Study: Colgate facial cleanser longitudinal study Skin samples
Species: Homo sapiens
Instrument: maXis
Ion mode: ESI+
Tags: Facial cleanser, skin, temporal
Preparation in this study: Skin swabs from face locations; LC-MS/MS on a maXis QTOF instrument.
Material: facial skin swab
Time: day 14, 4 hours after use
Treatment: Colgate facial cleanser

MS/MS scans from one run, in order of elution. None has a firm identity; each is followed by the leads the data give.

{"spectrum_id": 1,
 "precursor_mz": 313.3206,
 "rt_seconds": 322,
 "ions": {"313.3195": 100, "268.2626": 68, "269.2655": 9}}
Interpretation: C19H41N2O+; most likely C19H40N2O as [M+H]+. No structure assigned. A better scan would help confirm this.
Possible structures for C19H40N2O [M+H]+ (probability): 0.10 N-[3-(dimethylamino)propyl]tetradecanamide, CCCCCCCCCCCCCC(=O)NCCCN(C)C | 0.90 something else
Peak formulas, by exact mass: 268.2626 = C17H34NO+ (C2H7N lost) | 313.3195 = precursor

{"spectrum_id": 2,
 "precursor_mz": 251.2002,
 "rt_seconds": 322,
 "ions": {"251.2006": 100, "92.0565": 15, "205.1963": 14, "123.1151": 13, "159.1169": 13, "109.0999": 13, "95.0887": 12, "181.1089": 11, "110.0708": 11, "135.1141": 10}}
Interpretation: C16H27O2+; most likely C16H26O2 as [M+H]+. No structure assigned.

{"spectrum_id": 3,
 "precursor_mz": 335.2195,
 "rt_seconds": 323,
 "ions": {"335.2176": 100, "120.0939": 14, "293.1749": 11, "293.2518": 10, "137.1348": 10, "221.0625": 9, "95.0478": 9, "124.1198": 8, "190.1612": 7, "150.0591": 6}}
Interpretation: Tentative composition C20H31O4+. A better scan would help confirm this.

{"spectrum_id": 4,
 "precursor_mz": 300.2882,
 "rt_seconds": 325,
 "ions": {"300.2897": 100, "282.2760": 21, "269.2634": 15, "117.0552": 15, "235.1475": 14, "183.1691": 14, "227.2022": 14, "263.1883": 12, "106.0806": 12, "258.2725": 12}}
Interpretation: Tentative composition C18H38NO2+.

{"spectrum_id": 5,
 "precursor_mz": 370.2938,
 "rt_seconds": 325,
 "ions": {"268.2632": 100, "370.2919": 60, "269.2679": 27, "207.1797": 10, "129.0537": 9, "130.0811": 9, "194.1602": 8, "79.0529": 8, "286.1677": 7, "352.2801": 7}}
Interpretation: Tentative composition C21H40NO4+.
Peak formulas, by exact mass: 79.0529 = C6H7+ | 129.0537 = C6H9O3+ | 268.2632 = C17H34NO+ | 370.2919 = precursor

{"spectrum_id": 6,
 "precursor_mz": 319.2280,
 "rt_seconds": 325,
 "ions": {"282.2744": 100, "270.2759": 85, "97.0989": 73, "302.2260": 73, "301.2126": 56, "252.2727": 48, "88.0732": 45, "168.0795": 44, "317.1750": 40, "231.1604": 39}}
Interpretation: Tentative composition C20H31O3+. A better scan would help confirm this.

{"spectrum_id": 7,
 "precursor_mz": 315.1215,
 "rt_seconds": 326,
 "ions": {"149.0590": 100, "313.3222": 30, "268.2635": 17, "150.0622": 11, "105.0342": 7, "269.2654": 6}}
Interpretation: [M+H]+ of C18H18O5, probably Diethylene glycol dibenzoate, O=C(OCCOCCOC(=O)c1ccccc1)c1ccccc1. A better scan would help confirm this.
Possible structures for C18H18O5 [M+H]+ (probability): 0.87 Diethylene glycol dibenzoate, O=C(OCCOCCOC(=O)c1ccccc1)c1ccccc1 | 0.13 something else
Peak formulas, by exact mass: 105.0342 = C7H5O+ benzoyl | 149.0590 = C9H9O2+

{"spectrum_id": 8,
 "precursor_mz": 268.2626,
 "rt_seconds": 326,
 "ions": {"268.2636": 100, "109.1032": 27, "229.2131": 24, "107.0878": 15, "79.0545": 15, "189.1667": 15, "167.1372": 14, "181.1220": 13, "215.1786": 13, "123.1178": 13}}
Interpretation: Tentative composition C17H34NO+. A better scan would help confirm this.

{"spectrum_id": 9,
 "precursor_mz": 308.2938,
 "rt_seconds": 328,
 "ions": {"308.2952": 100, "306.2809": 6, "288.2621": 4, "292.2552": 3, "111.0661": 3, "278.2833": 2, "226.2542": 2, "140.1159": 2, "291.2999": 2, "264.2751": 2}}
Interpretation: Tentative composition C20H38NO+. May be an in-source fragment.

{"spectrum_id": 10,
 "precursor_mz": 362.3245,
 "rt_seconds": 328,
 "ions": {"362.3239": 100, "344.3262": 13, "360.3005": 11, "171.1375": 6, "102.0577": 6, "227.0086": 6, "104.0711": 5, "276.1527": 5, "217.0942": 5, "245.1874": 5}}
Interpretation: Tentative composition C20H44NO4+. A better scan would help confirm this.

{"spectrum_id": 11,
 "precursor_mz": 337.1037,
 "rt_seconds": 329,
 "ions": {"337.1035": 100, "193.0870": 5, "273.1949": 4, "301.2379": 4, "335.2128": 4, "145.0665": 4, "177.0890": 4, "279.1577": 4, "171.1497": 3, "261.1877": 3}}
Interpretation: The ion is C18H18NaO5+. This ion alone may not settle the call.

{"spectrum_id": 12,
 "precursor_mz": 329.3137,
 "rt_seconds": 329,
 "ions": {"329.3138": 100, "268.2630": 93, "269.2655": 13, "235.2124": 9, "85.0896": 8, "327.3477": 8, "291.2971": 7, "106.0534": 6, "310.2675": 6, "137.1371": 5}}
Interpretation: C19H41N2O2+; most likely C19H40N2O2 as [M+H]+. No structure assigned. A better scan would help confirm this.
Possible structures for C19H40N2O2 [M+H]+ (probability): 0.42 N,N-dimethyl-3-(tetradecanoylamino)propan-1-amine oxide, CCCCCCCCCCCCCC(=O)NCCC[N+](C)(C)[O-] | 0.58 something else
Peak formulas, by exact mass: 268.2630 = C17H34NO+ (C2H7NO lost) | 329.3138 = precursor

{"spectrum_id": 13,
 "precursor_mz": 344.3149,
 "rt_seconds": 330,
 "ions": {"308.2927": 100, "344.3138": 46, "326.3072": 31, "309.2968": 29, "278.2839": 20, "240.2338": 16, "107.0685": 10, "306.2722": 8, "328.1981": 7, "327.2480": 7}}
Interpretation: The ion is C20H42NO3+. A better scan would help confirm this.
Peak formulas, by exact mass: 278.2839 = C19H36N+ (CH6O3 lost) | 308.2927 = C20H38NO+ (2 H2O lost) | 344.3138 = precursor

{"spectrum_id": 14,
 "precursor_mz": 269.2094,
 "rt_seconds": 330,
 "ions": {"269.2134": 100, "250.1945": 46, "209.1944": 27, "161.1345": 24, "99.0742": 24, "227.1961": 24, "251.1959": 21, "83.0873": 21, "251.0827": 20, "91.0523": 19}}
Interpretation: No confident match or formula.

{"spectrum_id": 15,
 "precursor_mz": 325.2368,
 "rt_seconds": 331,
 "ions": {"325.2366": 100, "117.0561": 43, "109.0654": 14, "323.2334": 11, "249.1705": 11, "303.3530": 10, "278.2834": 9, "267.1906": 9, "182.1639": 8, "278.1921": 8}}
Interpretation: Tentative composition C19H33O4+. A better scan would help confirm this.

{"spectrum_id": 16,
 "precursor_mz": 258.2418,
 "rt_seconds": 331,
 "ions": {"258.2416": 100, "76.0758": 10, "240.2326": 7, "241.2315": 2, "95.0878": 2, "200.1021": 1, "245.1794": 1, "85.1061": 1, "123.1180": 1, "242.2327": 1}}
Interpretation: C15H32NO2+; most likely C15H31NO2 as [M+H]+. No structure assigned. A better scan would help confirm this.
Possible structures for C15H31NO2 [M+H]+ (probability): 0.26 Lauric isopropanolamide, CCCCCCCCCCCC(=O)NCC(C)O | 0.05 N-(3-hydroxypropyl)dodecanamide, CCCCCCCCCCCC(=O)NCCCO | 0.69 something else
Peak formulas, by exact mass: 76.0758 = C3H10NO+ | 240.2326 = C15H30NO+ (H2O lost) | 258.2416 = precursor

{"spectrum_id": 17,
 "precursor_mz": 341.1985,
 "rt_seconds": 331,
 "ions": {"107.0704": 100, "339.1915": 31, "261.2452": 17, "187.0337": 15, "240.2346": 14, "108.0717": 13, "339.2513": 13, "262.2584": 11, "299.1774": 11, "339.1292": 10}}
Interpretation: The ion is C15H33O6S+. A better scan would help confirm this.

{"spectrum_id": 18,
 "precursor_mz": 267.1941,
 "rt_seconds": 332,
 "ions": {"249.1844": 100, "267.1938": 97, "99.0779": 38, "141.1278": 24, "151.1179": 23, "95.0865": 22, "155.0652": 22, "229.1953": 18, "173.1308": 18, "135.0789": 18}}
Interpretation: Tentative composition C16H27O3+.

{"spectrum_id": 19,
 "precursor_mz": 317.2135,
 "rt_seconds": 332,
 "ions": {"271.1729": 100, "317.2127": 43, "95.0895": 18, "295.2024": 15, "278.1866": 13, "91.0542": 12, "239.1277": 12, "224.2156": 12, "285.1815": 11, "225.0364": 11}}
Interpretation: Mass differences fit C2H6O to 271.1729. By mass alone: 91.0542 C7H7+. Candidate ion formulas, none certain: C17H33O3S+ (36% of fragment height).

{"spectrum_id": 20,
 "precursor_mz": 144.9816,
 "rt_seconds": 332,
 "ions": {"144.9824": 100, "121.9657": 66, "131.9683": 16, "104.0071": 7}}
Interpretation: Tentative composition C2H7ClO3P+.

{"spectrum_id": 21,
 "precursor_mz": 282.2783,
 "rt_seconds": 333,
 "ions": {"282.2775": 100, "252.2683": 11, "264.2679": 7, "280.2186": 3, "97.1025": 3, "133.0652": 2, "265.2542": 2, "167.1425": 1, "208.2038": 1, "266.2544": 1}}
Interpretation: C18H36NO+; most likely C18H35NO as [M+H]+. No structure assigned. A better scan would help confirm this.
Peak formulas, by exact mass: 167.1425 = C11H19O+ | 208.2038 = C14H26N+ (C4H10O lost) | 252.2683 = C17H34N+ (CH2O lost) | 264.2679 = C18H34N+ (H2O lost) | 282.2775 = precursor

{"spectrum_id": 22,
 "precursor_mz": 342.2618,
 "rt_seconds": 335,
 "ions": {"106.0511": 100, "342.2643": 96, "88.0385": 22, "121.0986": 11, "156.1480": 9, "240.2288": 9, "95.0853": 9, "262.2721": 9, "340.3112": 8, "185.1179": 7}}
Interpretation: The ion is C19H36NO4+. A better scan would help confirm this.

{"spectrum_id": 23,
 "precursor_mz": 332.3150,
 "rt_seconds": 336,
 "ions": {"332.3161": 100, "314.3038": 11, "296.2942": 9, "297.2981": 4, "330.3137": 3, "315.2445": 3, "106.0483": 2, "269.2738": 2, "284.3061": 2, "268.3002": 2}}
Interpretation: Tentative composition C19H42NO3+.
Peak formulas, by exact mass: 106.0483 = C3H8NO3+ | 268.3002 = C18H38N+ (CH2O2 + H2O lost) | 296.2942 = C19H38NO+ (2 H2O lost) | 314.3038 = C19H40NO2+ (H2O lost) | 332.3161 = precursor

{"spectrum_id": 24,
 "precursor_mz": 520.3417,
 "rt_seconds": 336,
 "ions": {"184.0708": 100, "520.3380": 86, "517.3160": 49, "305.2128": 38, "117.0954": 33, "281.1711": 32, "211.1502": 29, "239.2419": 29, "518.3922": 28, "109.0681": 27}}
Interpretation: Tentative composition C26H51NO7P+. A better scan would help confirm this.

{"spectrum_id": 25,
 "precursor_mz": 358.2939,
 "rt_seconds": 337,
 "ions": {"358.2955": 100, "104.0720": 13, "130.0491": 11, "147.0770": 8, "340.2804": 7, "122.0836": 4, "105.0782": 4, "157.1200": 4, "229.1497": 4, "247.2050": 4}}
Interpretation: Tentative composition C20H40NO4+.

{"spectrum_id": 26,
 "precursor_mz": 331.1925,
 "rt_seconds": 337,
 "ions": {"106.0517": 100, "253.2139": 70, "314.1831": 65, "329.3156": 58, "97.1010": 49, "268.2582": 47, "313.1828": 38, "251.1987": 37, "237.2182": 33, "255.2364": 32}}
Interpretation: Tentative composition C20H27O4+. A better scan would help confirm this. Much of the strong signal is not assigned to this ion.

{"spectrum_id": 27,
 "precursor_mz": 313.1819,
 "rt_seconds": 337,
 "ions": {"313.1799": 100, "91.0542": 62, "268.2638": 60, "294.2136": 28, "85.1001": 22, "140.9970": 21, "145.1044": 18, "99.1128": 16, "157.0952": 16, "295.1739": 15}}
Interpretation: Tentative composition C20H25O3+. This spectrum alone may not be enough to confirm it.

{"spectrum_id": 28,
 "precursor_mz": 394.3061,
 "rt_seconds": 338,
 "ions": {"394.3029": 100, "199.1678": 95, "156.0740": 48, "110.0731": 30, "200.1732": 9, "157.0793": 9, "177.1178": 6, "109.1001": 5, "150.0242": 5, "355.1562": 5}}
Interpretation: C22H40N3O3+; most likely C22H39N3O3 as [M+H]+. No structure assigned.
Peak formulas, by exact mass: 109.1001 = C8H13+ | 199.1678 = C12H23O2+ | 394.3029 = precursor

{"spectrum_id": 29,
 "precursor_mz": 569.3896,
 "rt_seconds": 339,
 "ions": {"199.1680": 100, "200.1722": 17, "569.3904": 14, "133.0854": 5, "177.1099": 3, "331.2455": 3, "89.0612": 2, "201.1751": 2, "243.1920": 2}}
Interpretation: Tentatively CCCCCCCCCC(=O)OCCOCCOCCOCCOCCOCCOCCOCCOCCO (C28H56O11, [M+H]+).
Possible structures for C28H56O11 [M+H]+ (probability): 0.68 CCCCCCCCCC(=O)OCCOCCOCCOCCOCCOCCOCCOCCOCCO | 0.32 something else
Peak formulas, by exact mass: 133.0854 = C6H13O3+ | 199.1680 = C12H23O2+ | 569.3904 = precursor

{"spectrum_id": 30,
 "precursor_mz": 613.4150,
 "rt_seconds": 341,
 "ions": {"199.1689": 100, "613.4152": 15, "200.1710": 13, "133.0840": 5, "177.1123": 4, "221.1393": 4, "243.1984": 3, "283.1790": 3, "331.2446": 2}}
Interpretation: Tentatively CCCCCCCCCC(=O)OCCOCCOCCOCCOCCOCCOCCOCCOCCOCCO (C30H60O12, [M+H]+).
Possible structures for C30H60O12 [M+H]+ (probability): 0.69 CCCCCCCCCC(=O)OCCOCCOCCOCCOCCOCCOCCOCCOCCOCCO | 0.31 something else
Peak formulas, by exact mass: 177.1123 = C8H17O4+ | 199.1689 = C12H23O2+ | 613.4152 = precursor

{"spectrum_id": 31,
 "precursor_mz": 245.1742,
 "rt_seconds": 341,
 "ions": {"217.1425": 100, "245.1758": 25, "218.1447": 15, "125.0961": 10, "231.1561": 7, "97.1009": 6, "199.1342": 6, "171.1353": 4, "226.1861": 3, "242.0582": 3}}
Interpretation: C13H25O4+; most likely C13H24O4 as [M+H]+. No structure assigned. Likely class: Fatty Acyls. A better scan would help confirm this.
Possible structures for C13H24O4 [M+H]+ (probability): 0.11 Diethyl azelate, CCOC(=O)CCCCCCCC(=O)OCC | 0.05 diethyl 2-hexylpropanedioate, CCCCCCC(C(=O)OCC)C(=O)OCC | 0.84 something else
Peak formulas, by exact mass: 97.1009 = C7H13+ | 125.0961 = C8H13O+ | 217.1425 = C11H21O4+ (C2H4 lost) | 245.1758 = precursor

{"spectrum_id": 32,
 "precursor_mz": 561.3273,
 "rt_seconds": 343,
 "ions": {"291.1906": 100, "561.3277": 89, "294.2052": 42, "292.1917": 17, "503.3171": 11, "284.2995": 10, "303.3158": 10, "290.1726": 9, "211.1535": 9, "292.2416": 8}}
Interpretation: The ion is C25H53O11S+. A better scan would help confirm this. Much of the strong signal is not assigned to this ion.

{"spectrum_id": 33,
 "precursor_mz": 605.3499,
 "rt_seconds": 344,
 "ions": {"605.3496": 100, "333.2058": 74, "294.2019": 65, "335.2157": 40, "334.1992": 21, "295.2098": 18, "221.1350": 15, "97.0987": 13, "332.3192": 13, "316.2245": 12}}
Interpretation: Tentative composition C27H57O12S+. A better scan would help confirm this.

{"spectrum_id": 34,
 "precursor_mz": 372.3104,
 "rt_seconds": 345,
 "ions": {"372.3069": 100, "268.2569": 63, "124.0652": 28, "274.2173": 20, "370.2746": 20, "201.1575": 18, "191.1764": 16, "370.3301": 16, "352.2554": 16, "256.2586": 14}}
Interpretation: Tentative composition C21H42NO4+. A better scan would help confirm this. Much of the strong signal is not assigned to this ion.
